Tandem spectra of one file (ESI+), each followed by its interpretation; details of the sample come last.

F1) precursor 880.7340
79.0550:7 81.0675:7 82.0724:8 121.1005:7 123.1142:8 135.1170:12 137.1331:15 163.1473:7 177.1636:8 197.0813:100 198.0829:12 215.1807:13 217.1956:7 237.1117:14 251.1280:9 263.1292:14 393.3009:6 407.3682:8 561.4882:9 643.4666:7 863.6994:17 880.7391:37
Precursor loses NH3 to 863.6994. By mass alone: 163.1473 C12H19+, 137.1331 C10H17+, 135.1170 C10H15+, 121.1005 C9H13+, 79.0550 C6H7+. No formula scored well. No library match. Retention 7.7 min.

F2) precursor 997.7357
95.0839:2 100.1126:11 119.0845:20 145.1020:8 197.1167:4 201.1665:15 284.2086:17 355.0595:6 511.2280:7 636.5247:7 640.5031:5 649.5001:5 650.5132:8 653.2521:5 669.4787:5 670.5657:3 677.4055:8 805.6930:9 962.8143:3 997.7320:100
Ion formula probably C65H98NaO6+. Retention 7.6 min.

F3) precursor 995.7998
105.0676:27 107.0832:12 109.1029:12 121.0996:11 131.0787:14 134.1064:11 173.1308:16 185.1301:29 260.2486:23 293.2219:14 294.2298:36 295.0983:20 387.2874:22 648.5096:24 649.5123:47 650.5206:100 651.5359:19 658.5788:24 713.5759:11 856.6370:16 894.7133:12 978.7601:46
Ion formula probably C65H104NO6+. What was isolated is the M+1 isotope of that ion. Retention 7.6 min.

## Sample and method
Mass spectrometer: 6560 Q-TOF LC/MS
Study design: Untargeted LC-HRMS lipidomics platform applied to zebrafish liver tissue.
Run details: run type: pooled QC
Data set: Lipidomics of zebrafish liver tissues
Accession: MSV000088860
